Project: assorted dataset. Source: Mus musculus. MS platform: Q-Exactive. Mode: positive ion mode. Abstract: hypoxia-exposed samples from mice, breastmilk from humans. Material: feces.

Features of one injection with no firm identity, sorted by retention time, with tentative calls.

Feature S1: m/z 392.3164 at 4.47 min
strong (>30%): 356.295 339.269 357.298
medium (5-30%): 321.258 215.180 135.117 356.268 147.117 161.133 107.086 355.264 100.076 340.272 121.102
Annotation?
Losses from the precursor: 2 H2O to 356.295. Peaks explained: 356.295 C24H38NO+, 339.269 C24H35O+, 321.258 C24H33+. [M+H]+ of C24H41NO3; a weak lead is CC(CCC(N)=O)C1CCC2C3CCC4CC(O)CCC4(C)C3CC(O)C12C or something close to it. Likely class: Steroids and steroid derivatives. Confidence 0.52.
Ranked candidates for C24H41NO3 [M+H]+: CC(CCC(N)=O)C1CCC2C3CCC4CC(O)CCC4(C)C3CC(O)C12C 0.38; CC(CCC(N)=O)C1CCC2C3C(O)CC4CC(O)CCC4(C)C3CCC12C 0.11; other 0.51

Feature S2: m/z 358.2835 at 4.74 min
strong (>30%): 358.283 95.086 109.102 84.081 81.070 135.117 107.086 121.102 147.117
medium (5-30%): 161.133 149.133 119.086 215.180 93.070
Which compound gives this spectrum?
By mass alone: 147.117 C11H15+, 135.117 C10H15+, 121.102 C9H13+, 109.102 C8H13+, 107.086 C8H11+, 95.086 C7H11+, 84.081 C5H10N+, 81.070 C6H9+. Formula: undetermined. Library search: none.

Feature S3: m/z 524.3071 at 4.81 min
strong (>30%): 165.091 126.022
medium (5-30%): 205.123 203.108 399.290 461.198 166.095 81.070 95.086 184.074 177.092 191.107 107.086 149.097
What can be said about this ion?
By mass alone: 149.097 C10H13O+, 107.086 C8H11+, 95.086 C7H11+, 81.070 C6H9+. Formula: undetermined. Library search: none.

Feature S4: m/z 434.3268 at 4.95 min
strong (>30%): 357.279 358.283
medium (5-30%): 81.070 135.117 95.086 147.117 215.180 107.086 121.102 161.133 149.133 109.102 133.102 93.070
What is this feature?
Assigned ions: 357.279 C24H37O2+, 135.117 C10H15+, 95.086 C7H11+, 81.070 C6H9+. Ion formula probably C26H44NO4+. Confidence 0.53.

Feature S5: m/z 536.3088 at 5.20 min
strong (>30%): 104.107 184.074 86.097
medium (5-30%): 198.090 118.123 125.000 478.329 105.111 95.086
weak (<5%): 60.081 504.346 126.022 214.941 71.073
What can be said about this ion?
By mass alone: 118.123 C6H16NO+, 104.107 C5H14NO+, 95.086 C7H11+, 86.097 C5H12N+. Formula: undetermined. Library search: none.

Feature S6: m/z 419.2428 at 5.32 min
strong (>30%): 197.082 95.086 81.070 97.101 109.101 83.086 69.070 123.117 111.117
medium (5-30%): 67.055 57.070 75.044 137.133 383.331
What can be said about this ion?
Assigned ions: 197.082 C10H13O4+, 109.101 C8H13+, 97.101 C7H13+, 95.086 C7H11+, 83.086 C6H11+, 81.070 C6H9+. Ion formula probably C24H35O6+. Confidence 0.67.

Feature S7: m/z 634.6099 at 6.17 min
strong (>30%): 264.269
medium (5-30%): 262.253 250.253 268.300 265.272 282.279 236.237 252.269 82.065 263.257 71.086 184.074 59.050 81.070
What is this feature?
By mass alone: 82.065 C5H8N+, 81.070 C6H9+, 71.086 C5H11+, 59.050 C3H7O+. Formula: undetermined. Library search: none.

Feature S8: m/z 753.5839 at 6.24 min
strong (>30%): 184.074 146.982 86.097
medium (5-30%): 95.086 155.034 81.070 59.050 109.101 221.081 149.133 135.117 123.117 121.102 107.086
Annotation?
By mass alone: 155.034 C7H7O4+, 149.133 C11H17+, 135.117 C10H15+, 109.101 C8H13+, 95.086 C7H11+, 86.097 C5H12N+, 81.070 C6H9+, 59.050 C3H7O+. Formula: undetermined. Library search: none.

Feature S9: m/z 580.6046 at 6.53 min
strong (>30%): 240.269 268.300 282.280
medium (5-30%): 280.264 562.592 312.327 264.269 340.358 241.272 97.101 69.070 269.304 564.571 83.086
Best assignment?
Ion C38H78NO2+, likely [M+H]+ of C38H77NO2; structure open. Confidence 0.80.
Ranked candidates for C38H77NO2 [M+H]+: N-[(2S,3R)-3-hydroxyoctadecan-2-yl]icosanamide, CCCCCCCCCCCCCCCCCCCC(=O)NC(C)C(O)CCCCCCCCCCCCCCC 0.07; CCCCCCCCCCCCCCCCCCCCCC(=O)NC(C)C(O)CCCCCCCCCCCCC (in silico) 0.05; CCCCCCCCCCCCCCCCCCCCCC(=O)NC(O)CCCCCCCCCCCCCCC (in silico) 0.04; other 0.84

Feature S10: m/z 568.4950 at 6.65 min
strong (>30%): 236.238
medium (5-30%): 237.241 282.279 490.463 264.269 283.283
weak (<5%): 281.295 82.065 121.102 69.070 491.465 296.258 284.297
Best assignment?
Main product ions: 282.279 C18H36NO+, 236.238 C16H30N+. Ion formula probably C34H66NO5+. Confidence 0.69.

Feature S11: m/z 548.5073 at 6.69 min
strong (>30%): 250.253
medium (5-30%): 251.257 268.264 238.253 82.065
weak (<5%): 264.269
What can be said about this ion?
Peaks explained: 268.264 C17H34NO+, 264.269 C18H34N+, 250.253 C17H32N+, 238.253 C16H32N+, 82.065 C5H8N+. A weak lead: Cer 35:3;O2, C35H65NO3, [M+H]+. Confidence 0.53.

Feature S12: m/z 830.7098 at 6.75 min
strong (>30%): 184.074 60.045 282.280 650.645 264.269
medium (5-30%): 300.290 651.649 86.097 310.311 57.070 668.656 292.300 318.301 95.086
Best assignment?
Losses from the precursor: C6H10O5 to 668.656, C6H12O6 to 650.645. By mass alone: 95.086 C7H11+, 86.097 C5H12N+, 60.045 C2H6NO+, 57.070 C4H9+. Formula: undetermined. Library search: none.

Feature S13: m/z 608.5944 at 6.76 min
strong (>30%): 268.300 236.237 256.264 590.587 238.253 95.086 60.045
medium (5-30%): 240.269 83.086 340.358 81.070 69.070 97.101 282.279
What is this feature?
By mass alone: 97.101 C7H13+, 95.086 C7H11+, 83.086 C6H11+, 81.070 C6H9+, 69.070 C5H9+, 60.045 C2H6NO+. Formula: undetermined. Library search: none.

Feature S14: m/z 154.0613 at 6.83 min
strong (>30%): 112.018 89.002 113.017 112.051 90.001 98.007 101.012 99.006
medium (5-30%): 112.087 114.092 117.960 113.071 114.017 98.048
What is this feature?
Losses from the precursor: C2H2O to 112.051. Ion formula probably C6H8N3O2+. Some main peaks are unassigned, so the spectrum may be mixed.

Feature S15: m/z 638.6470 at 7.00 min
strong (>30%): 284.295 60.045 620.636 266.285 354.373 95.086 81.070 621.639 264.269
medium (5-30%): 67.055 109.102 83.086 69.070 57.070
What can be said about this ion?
Losses from the precursor: H2O to 620.636. Fragments: 620.636 C41H82NO2+, 354.373 C23H48NO+, 284.295 C18H38NO+, 266.285 C18H36N+, 95.086 C7H11+, 60.045 C2H6NO+. A weak lead: Cer 41:0;O2, C41H83NO3, [M+H]+. Confidence 0.62.

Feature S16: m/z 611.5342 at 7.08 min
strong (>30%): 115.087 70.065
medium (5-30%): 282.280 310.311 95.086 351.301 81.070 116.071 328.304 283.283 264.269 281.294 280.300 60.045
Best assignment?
Fragment formulas: 115.087 C5H11N2O+, 70.065 C4H8N+. [M+H]+ of C36H70N2O5; a weak lead is 5-amino-2-(9-tridecanoyloxyoctadecanoylamino)pentanoic acid, CCCCCCCCCCCCC(=O)OC(CCCCCCCCC)CCCCCCCC(=O)NC(CCCN)C(=O)O or something close to it. Likely class: Carboxylic acids and derivatives. Confidence 0.51.

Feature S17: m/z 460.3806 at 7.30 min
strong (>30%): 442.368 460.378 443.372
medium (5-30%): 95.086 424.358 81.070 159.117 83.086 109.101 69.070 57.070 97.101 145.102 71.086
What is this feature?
Ion C29H50NO3+, likely [M+H]+ of C29H49NO3; structure open. Confidence 0.70.

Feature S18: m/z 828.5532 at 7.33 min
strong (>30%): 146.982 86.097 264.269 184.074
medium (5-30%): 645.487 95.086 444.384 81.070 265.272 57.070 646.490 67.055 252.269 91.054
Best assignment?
Fragments: 264.269 C18H34N+, 146.982 C2H5NaO4P+, 86.097 C5H12N+. Ion C46H80NNaO8P+, likely [M+Na]+ of C46H80NO8P; structure open. Likely class: Glycerophospholipids. Confidence 0.81.

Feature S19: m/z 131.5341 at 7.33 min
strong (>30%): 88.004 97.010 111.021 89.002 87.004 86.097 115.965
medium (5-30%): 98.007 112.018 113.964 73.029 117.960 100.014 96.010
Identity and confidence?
Formula: undetermined. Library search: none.

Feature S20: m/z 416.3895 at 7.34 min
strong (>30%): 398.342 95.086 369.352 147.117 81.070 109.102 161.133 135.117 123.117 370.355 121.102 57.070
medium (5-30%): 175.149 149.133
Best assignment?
Main product ions: 369.352 C27H45+, 147.117 C11H15+, 95.086 C7H11+. Ion C28H50NO+, likely [M+H]+ of C28H49NO; structure open. Likely class: Steroids and steroid derivatives. Confidence 0.92.
Ranked candidates for C28H49NO [M+H]+: CC(C)CCCC(C)C1CCC2C3C(CN)C=C4CC(O)CCC4(C)C3CCC12C 0.05; CONC1CCC2(C)C(=CCC3C2CCC2(C)C(C(C)CCCC(C)C)CCC32)C1 (in silico) 0.04; CC(C)CCCC(C)C1CCC2C3CC=C4CC(O)CCC4(CCN)C3CCC12C 0.03; CC(C)CCCC(C)C1CCC2C3CC=C4CC(NCO)CCC4(C)C3CCC12C (in silico) 0.03; CC(C)CCCC(C)C1CCC2C3CC=C4CC(OCN)CCC4(C)C3CCC12C (in silico) 0.03; other 0.82

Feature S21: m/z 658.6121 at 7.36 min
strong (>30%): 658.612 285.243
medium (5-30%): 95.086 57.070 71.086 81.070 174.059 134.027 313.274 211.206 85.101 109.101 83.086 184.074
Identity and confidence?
Likely the lipid Cer 41:1;O2 (C41H81NO3, [M+Na]+). Another ion of the same compound would help confirm this. Confidence 0.75.

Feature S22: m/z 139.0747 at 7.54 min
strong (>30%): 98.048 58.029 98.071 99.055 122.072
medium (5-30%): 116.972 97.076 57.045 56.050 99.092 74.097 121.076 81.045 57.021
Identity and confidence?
By mass alone: 122.072 C6H8N3+, 99.055 C4H7N2O+, 98.071 C4H8N3+, 97.076 C5H9N2+, 81.045 C4H5N2+, 74.097 C4H12N+. Formula: undetermined. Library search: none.

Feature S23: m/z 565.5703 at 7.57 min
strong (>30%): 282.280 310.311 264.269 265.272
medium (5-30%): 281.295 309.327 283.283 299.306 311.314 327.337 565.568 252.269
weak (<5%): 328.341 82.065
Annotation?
Assigned ions: 310.311 C20H40NO+, 282.280 C18H36NO+, 281.295 C18H37N2+, 264.269 C18H34N+. Likely N-[2-(hexadecanoylamino)ethyl]octadecanamide, CCCCCCCCCCCCCCCCCC(=O)NCCNC(=O)CCCCCCCCCCCCCCC or a close isomer (C36H72N2O2, [M+H]+). Confidence 0.71.
Ranked candidates for C36H72N2O2 [M+H]+: N-[2-(hexadecanoylamino)ethyl]octadecanamide, CCCCCCCCCCCCCCCCCC(=O)NCCNC(=O)CCCCCCCCCCCCCCC 0.71; other 0.29

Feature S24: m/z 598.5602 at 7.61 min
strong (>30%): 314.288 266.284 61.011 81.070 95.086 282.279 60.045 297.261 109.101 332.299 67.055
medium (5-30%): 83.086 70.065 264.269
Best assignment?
Main product ions: 314.288 C19H40NS+, 266.284 C18H36N+, 61.011 C2H5S+. Ion formula probably C37H76NO2S+. Confidence 0.62.

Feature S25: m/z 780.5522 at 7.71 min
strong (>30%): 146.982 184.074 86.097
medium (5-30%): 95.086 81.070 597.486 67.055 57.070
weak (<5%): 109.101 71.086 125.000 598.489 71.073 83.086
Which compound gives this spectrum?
Main product ions: 184.074 C5H15NO4P+, 95.086 C7H11+, 86.097 C5H12N+, 81.070 C6H9+. Ion formula probably C44H79NO8P+. Likely class: Glycerophospholipids. Confidence 0.69.
